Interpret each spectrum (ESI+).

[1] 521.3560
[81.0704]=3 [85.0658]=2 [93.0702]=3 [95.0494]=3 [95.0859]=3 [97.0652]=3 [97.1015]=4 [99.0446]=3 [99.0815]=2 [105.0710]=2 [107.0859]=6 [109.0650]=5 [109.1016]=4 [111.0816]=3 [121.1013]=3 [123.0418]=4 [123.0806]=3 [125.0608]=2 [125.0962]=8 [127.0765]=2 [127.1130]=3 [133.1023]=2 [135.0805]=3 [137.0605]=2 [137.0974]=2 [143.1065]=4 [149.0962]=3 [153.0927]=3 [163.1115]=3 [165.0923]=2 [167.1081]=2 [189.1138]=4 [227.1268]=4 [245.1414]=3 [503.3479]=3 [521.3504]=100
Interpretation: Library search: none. Formula: undetermined. Low-mass fragments fit 149.0962 C10H13O+, 143.1065 C8H15O2+, 135.0805 C9H11O+, 125.0962 C8H13O+, 123.0806 C8H11O+, 121.1013 C9H13+, 109.1016 C8H13+, 109.0650 C7H9O+, 107.0859 C8H11+, 99.0446 C5H7O2+, 97.1015 C7H13+, 97.0652 C6H9O+, 95.0859 C7H11+, 95.0494 C6H7O+, 93.0702 C7H9+, 81.0704 C6H9+. Observed at 4.1 min.

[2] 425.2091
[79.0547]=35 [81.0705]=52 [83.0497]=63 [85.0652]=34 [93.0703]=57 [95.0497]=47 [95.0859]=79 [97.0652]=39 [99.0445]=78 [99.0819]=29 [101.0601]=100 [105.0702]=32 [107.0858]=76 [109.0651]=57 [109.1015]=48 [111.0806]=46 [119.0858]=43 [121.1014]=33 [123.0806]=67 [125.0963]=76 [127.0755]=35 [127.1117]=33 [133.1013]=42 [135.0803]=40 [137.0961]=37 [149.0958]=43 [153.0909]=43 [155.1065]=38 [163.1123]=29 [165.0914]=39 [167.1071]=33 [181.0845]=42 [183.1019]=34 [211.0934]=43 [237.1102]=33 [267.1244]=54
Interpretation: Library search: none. Formula: undetermined. Low-mass fragments fit 167.1071 C10H15O2+, 165.0914 C10H13O2+, 163.1123 C11H15O+, 155.1065 C9H15O2+, 137.0961 C9H13O+, 135.0803 C9H11O+, 133.1013 C10H13+, 127.1117 C8H15O+, 127.0755 C7H11O2+, 125.0963 C8H13O+, 123.0806 C8H11O+, 121.1014 C9H13+, 119.0858 C9H11+, 111.0806 C7H11O+, 109.1015 C8H13+, 109.0651 C7H9O+, 107.0858 C8H11+, 105.0702 C8H9+, 101.0601 C5H9O2+, 99.0445 C5H7O2+, 97.0652 C6H9O+, 95.0859 C7H11+, 95.0497 C6H7O+, 93.0703 C7H9+, 85.0652 C5H9O+, 83.0497 C5H7O+, 81.0705 C6H9+, 79.0547 C6H7+. Observed at 4.0 min.

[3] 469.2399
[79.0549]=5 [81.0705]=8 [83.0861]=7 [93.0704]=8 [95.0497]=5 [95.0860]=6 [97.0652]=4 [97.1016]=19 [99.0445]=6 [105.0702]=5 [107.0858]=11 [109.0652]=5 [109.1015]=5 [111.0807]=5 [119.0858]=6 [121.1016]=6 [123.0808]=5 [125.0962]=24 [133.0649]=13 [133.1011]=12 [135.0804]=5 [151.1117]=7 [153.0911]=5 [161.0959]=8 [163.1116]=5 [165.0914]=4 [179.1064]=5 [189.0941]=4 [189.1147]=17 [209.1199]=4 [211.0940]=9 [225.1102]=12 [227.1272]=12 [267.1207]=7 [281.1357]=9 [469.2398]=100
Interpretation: Tentative composition C22H38NaO9+. Observed at 4.2 min.
Peak formulas, by exact mass: 469.2398 C22H38NaO9+ precursor | 281.1357 C13H22NaO5+ | 267.1207 C12H20NaO5+ | 227.1272 C12H19O4+ | 225.1102 C10H18NaO4+ | 211.0940 C9H16NaO4+ | 179.1064 C11H15O2+ | 165.0914 C10H13O2+ | 163.1116 C11H15O+ | 161.0959 C11H13O+ | 153.0911 C9H13O2+ | 151.1117 C10H15O+ | 135.0804 C9H11O+ | 133.1011 C10H13+ | 133.0649 C9H9O+ | 125.0962 C8H13O+ | 123.0808 C8H11O+ | 121.1016 C9H13+ | 119.0858 C9H11+ | 111.0807 C7H11O+ | 109.1015 C8H13+ | 109.0652 C7H9O+ | 107.0858 C8H11+ | 105.0702 C8H9+ | 99.0445 C5H7O2+ | 97.1016 C7H13+ | 97.0652 C6H9O+ | 95.0860 C7H11+ | 95.0497 C6H7O+ | 93.0704 C7H9+ | 83.0861 C6H11+ | 81.0705 C6H9+ | 79.0549 C6H7+

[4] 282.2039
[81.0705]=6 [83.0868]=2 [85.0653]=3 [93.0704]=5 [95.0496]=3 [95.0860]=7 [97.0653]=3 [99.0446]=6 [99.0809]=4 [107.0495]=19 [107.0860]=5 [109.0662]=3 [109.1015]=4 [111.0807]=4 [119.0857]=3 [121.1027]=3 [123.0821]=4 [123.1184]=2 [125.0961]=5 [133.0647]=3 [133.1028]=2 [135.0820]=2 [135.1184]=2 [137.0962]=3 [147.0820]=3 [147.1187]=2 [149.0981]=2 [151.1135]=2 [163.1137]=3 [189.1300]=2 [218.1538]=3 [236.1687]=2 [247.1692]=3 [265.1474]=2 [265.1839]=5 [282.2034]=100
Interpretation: Likely N,N-bis(2-hydroxyethyl)decanamide, CCCCCCCCCC(=O)N(CCO)CCO (C14H29NO3, [M+Na]+). Likely class: Fatty Acyls. Another ion of the same compound would help confirm this. Confidence 0.73. Observed at 4.2 min.
Peak formulas, by exact mass: 282.2034 C14H29NNaO3+ precursor | 137.0962 C9H13O+ | 125.0961 C8H13O+ | 119.0857 C9H11+ | 111.0807 C7H11O+ | 109.1015 C8H13+ | 107.0860 C8H11+ | 107.0495 C7H7O+ | 99.0809 C6H11O+ | 99.0446 C5H7O2+ | 97.0653 C6H9O+ | 95.0860 C7H11+ | 95.0496 C6H7O+ | 93.0704 C7H9+ | 85.0653 C5H9O+ | 81.0705 C6H9+

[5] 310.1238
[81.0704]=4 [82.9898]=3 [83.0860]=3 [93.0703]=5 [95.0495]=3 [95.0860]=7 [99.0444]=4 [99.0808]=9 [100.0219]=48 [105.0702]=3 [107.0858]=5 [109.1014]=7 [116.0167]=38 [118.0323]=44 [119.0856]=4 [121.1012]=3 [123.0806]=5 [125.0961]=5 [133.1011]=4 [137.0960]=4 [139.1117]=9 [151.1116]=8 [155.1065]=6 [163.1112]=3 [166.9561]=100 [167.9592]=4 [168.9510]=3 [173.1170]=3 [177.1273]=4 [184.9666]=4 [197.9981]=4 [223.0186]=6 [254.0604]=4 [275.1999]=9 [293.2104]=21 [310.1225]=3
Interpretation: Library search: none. Formula: undetermined. Low-mass fragments fit 155.1065 C9H15O2+, 151.1116 C10H15O+, 139.1117 C9H15O+, 125.0961 C8H13O+, 109.1014 C8H13+, 99.0808 C6H11O+, 95.0860 C7H11+. Observed at 4.2 min.

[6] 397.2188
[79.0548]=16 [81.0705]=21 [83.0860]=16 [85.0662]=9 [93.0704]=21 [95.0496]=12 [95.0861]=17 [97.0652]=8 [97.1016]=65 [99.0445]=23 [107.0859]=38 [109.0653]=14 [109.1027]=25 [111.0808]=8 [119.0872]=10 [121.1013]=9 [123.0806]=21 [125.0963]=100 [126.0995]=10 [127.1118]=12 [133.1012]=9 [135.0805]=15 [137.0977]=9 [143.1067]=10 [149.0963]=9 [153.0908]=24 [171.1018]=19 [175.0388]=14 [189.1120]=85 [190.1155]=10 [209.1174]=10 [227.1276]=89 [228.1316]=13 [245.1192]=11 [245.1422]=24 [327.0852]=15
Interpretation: Tentative composition C19H34NaO7+. Another ion of the same compound would help confirm this. Confidence 0.71. Observed at 4.1 min.
Peak formulas, by exact mass: 227.1276 C12H19O4+ | 209.1174 C12H17O3+ | 189.1120 C9H17O4+ | 175.0388 C10H7O3+ | 171.1018 C9H15O3+ | 153.0908 C9H13O2+ | 149.0963 C10H13O+ | 143.1067 C8H15O2+ | 135.0805 C9H11O+ | 133.1012 C10H13+ | 127.1118 C8H15O+ | 125.0963 C8H13O+ | 123.0806 C8H11O+ | 121.1013 C9H13+ | 111.0808 C7H11O+ | 109.0653 C7H9O+ | 107.0859 C8H11+ | 99.0445 C5H7O2+ | 97.1016 C7H13+ | 97.0652 C6H9O+ | 95.0861 C7H11+ | 95.0496 C6H7O+ | 93.0704 C7H9+ | 83.0860 C6H11+ | 81.0705 C6H9+ | 79.0548 C6H7+

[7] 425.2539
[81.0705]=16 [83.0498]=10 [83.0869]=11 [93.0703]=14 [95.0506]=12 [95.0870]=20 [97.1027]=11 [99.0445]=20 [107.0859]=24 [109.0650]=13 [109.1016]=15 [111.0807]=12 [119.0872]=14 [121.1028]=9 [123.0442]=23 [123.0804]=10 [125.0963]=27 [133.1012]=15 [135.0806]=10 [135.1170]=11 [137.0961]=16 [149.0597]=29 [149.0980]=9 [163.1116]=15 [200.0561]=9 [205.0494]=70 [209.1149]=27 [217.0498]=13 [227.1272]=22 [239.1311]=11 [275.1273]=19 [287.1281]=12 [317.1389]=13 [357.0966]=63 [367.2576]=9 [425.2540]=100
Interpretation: Tentative composition C23H37O7+. Another ion of the same compound would help confirm this. Confidence 0.51. Observed at 4.2 min.
Peak formulas, by exact mass: 425.2540 C23H37O7+ precursor | 227.1272 C12H19O4+ | 217.0498 C12H9O4+ | 205.0494 C11H9O4+ | 163.1116 C11H15O+ | 149.0597 C9H9O2+ | 137.0961 C9H13O+ | 135.1170 C10H15+ | 135.0806 C9H11O+ | 133.1012 C10H13+ | 125.0963 C8H13O+ | 123.0804 C8H11O+ | 123.0442 C7H7O2+ | 111.0807 C7H11O+ | 109.1016 C8H13+ | 109.0650 C7H9O+ | 107.0859 C8H11+ | 99.0445 C5H7O2+ | 93.0703 C7H9+ | 83.0498 C5H7O+ | 81.0705 C6H9+

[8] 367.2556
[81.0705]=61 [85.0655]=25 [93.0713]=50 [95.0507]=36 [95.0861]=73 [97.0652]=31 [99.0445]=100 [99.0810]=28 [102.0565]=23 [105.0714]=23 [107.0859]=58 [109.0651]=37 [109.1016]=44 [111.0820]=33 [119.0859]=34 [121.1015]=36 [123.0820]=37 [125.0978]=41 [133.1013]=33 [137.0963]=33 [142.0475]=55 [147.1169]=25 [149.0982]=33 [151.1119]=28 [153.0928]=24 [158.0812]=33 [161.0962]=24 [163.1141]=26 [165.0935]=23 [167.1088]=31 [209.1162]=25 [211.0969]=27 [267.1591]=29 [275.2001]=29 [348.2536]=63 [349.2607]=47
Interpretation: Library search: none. Formula: undetermined. Low-mass fragments fit 158.0812 C7H12NO3+, 151.1119 C10H15O+, 147.1169 C11H15+, 137.0963 C9H13O+, 133.1013 C10H13+, 121.1015 C9H13+, 119.0859 C9H11+, 109.1016 C8H13+, 109.0651 C7H9O+, 107.0859 C8H11+, 99.0810 C6H11O+, 99.0445 C5H7O2+, 97.0652 C6H9O+, 95.0861 C7H11+, 85.0655 C5H9O+, 81.0705 C6H9+. Observed at 4.2 min.

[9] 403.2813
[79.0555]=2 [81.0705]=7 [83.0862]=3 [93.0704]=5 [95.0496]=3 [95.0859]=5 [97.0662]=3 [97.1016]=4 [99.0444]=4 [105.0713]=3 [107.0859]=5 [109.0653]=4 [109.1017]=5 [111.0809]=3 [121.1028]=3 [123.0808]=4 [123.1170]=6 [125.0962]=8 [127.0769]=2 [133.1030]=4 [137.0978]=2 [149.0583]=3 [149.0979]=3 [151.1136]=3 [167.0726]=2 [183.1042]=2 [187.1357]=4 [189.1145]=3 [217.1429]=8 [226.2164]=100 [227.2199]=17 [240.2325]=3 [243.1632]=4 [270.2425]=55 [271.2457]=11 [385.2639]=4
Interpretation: Tentative composition C20H39N2O6+. Confidence 0.67. Observed at 4.2 min.
Peak formulas, by exact mass: 270.2425 C16H32NO2+ | 226.2164 C14H28NO+ | 217.1429 C11H21O4+ | 125.0962 C8H13O+ | 123.1170 C9H15+ | 109.1017 C8H13+ | 107.0859 C8H11+ | 97.1016 C7H13+ | 95.0859 C7H11+ | 93.0704 C7H9+ | 81.0705 C6H9+
Structure candidates for C20H38N2O6 [M+H]+, most likely first: CCCCCCCCCCCC(=O)N(CCO)CCN(CC(=O)O)CC(=O)O, p=28% | CCCCCCCCCCCC(=O)NCCN(CCOCC(=O)O)CC(=O)O, p=10% | other, p=62%

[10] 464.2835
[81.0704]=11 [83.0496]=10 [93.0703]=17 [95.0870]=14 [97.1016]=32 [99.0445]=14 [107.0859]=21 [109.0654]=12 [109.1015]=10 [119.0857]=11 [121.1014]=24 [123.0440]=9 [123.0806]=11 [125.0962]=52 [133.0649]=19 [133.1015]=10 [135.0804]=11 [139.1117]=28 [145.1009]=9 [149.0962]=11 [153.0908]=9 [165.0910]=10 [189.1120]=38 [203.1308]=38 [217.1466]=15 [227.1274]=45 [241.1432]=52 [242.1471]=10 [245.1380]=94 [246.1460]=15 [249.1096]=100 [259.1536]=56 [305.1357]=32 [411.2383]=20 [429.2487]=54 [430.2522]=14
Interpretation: Ion formula C22H42NO9+; adduct and structure open. Likely class: Glycerolipids. Confidence 1.00. Observed at 4.2 min.
Peak formulas, by exact mass: 429.2487 C22H37O8+ loss of H2O + NH3 | 411.2383 C22H35O7+ loss of 2 H2O + NH3 | 259.1536 C13H23O5+ | 245.1380 C12H21O5+ | 241.1432 C13H21O4+ | 227.1274 C12H19O4+ | 217.1466 C14H19NO+• | 203.1308 C13H17NO+• | 189.1120 C9H17O4+ | 165.0910 C10H13O2+ | 153.0908 C9H13O2+ | 149.0962 C10H13O+ | 145.1009 C11H13+ | 139.1117 C9H15O+ | 135.0804 C9H11O+ | 133.1015 C10H13+ | 133.0649 C9H9O+ | 125.0962 C8H13O+ | 123.0806 C8H11O+ | 123.0440 C7H7O2+ | 121.1014 C9H13+ | 119.0857 C9H11+ | 109.1015 C8H13+ | 109.0654 C7H9O+ | 107.0859 C8H11+ | 99.0445 C5H7O2+ | 97.1016 C7H13+ | 93.0703 C7H9+ | 83.0496 C5H7O+ | 81.0704 C6H9+

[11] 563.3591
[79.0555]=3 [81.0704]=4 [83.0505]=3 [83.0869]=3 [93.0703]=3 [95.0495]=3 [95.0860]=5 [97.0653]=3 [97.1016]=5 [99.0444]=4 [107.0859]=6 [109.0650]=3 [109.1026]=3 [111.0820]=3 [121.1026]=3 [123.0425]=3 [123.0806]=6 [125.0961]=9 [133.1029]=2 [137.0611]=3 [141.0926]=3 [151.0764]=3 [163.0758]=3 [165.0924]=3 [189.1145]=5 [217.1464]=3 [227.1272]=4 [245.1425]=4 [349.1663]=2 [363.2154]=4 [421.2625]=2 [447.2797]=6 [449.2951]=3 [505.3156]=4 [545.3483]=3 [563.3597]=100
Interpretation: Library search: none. Formula candidates: C33H47N4O4+, score 0.21. Neutral losses: H2O to 545.3483. Low-mass fragments fit 125.0961 C8H13O+, 123.0806 C8H11O+, 109.0650 C7H9O+, 107.0859 C8H11+, 99.0444 C5H7O2+, 97.1016 C7H13+, 97.0653 C6H9O+, 95.0860 C7H11+, 95.0495 C6H7O+, 93.0703 C7H9+, 81.0704 C6H9+. Observed at 4.2 min.

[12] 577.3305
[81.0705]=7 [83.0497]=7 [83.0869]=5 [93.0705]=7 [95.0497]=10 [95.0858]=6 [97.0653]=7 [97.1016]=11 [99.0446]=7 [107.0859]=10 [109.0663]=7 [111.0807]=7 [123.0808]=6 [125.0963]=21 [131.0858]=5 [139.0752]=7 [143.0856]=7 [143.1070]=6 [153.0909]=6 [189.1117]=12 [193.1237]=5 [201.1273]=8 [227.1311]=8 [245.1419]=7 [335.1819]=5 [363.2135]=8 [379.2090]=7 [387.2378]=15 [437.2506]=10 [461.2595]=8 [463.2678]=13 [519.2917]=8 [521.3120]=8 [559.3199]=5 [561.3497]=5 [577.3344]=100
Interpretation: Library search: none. Formula candidates: C27H49N2O11+, score 0.08. Neutral losses: H2O to 559.3199. Low-mass fragments fit 143.1070 C8H15O2+, 143.0856 C11H11+, 131.0858 C10H11+, 125.0963 C8H13O+, 123.0808 C8H11O+, 111.0807 C7H11O+, 107.0859 C8H11+, 99.0446 C5H7O2+, 97.1016 C7H13+, 97.0653 C6H9O+, 95.0858 C7H11+, 95.0497 C6H7O+, 93.0705 C7H9+, 83.0497 C5H7O+, 81.0705 C6H9+. Observed at 4.2 min.

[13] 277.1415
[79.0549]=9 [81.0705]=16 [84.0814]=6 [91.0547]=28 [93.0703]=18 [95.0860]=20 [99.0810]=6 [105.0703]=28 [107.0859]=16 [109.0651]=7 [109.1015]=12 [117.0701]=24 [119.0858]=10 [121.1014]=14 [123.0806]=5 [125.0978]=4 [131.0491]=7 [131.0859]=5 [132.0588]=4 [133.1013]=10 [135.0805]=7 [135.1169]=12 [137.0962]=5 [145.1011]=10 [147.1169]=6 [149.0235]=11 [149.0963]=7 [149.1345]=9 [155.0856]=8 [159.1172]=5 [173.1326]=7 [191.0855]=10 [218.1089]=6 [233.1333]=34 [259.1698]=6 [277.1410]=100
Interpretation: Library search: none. Formula: undetermined. Low-mass fragments fit 155.0856 C12H11+, 149.0963 C10H13O+, 147.1169 C11H15+, 145.1011 C11H13+, 137.0962 C9H13O+, 135.1169 C10H15+, 135.0805 C9H11O+, 133.1013 C10H13+, 123.0806 C8H11O+, 121.1014 C9H13+, 119.0858 C9H11+, 109.1015 C8H13+, 109.0651 C7H9O+, 107.0859 C8H11+, 105.0703 C8H9+, 99.0810 C6H11O+, 95.0860 C7H11+, 93.0703 C7H9+, 91.0547 C7H7+, 84.0814 C5H10N+, 81.0705 C6H9+, 79.0549 C6H7+. Possible markers: 91.0547 (benzyl or tropylium), 84.0814 (lysine or pipecolate immonium). Observed at 4.2 min.

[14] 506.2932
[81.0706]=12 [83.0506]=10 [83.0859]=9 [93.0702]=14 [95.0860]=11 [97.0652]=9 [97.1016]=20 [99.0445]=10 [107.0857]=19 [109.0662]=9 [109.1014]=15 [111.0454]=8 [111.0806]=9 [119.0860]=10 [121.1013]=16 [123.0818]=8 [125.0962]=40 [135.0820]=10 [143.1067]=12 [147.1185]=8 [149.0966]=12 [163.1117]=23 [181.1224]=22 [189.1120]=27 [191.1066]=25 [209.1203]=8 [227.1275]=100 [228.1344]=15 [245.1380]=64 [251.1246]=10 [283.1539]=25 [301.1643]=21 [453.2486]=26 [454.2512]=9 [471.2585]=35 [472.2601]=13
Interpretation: Tentative composition C24H44NO10+. Confidence 0.88. Observed at 4.1 min.
Peak formulas, by exact mass: 471.2585 C24H39O9+ loss of H2O + NH3 | 453.2486 C24H37O8+ loss of 2 H2O + NH3 | 301.1643 C15H25O6+ | 283.1539 C15H23O5+ | 245.1380 C12H21O5+ | 227.1275 C12H19O4+ | 191.1066 C12H15O2+ | 189.1120 C9H17O4+ | 181.1224 C11H17O2+ | 163.1117 C11H15O+ | 149.0966 C10H13O+ | 143.1067 C8H15O2+ | 125.0962 C8H13O+ | 121.1013 C9H13+ | 119.0860 C9H11+ | 111.0806 C7H11O+ | 109.1014 C8H13+ | 107.0857 C8H11+ | 99.0445 C5H7O2+ | 97.1016 C7H13+ | 97.0652 C6H9O+ | 95.0860 C7H11+ | 93.0702 C7H9+ | 83.0859 C6H11+ | 81.0706 C6H9+

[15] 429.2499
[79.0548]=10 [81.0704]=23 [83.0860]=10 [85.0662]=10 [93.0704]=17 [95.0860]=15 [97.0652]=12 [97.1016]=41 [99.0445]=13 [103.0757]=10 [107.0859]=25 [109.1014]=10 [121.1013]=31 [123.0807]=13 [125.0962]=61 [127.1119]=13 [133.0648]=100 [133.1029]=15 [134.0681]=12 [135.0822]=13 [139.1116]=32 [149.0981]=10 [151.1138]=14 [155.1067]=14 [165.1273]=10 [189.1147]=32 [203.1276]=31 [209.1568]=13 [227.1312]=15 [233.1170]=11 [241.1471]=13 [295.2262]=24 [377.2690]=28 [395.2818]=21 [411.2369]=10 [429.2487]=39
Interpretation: Ion formula C22H37O8+; adduct and structure open. This scan alone may not settle the call. Confidence 0.95. Observed at 4.2 min.
Peak formulas, by exact mass: 429.2487 C22H37O8+ precursor | 411.2369 C22H35O7+ loss of H2O | 295.2262 C18H31O3+ | 233.1170 C14H17O3+ | 203.1276 C10H19O4+ | 165.1273 C11H17O+ | 155.1067 C9H15O2+ | 139.1116 C9H15O+ | 133.0648 C9H9O+ | 127.1119 C8H15O+ | 125.0962 C8H13O+ | 123.0807 C8H11O+ | 121.1013 C9H13+ | 109.1014 C8H13+ | 107.0859 C8H11+ | 103.0757 C5H11O2+ | 99.0445 C5H7O2+ | 97.1016 C7H13+ | 97.0652 C6H9O+ | 95.0860 C7H11+ | 93.0704 C7H9+ | 83.0860 C6H11+ | 81.0704 C6H9+ | 79.0548 C6H7+

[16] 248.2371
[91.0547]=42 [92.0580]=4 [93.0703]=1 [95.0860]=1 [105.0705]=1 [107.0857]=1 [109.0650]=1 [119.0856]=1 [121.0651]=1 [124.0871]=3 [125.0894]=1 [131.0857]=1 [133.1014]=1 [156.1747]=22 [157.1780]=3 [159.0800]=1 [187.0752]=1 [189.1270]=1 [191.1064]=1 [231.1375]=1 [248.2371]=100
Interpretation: Likely formula C17H30N ([M]+, ion C17H30N+). Likely class: Benzene and substituted derivatives. Confidence 0.72. Observed at 4.2 min.
Peak formulas, by exact mass: 248.2371 C17H30N+ precursor | 156.1747 C10H22N+ loss of C7H8 | 91.0547 C7H7+
Structure candidates for C17H30N [M]+, most likely first: Benzyl-dimethyl-octylammonium, CCCCCCCC[N+](C)(C)Cc1ccccc1, p=20% | other, p=80%

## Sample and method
Species: Homo sapiens
Instrument: Q Exactive
Preparation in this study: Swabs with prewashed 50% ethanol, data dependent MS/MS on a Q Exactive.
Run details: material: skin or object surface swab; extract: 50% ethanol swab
Data set: MS Group 4 Person 4.1 through 4.4
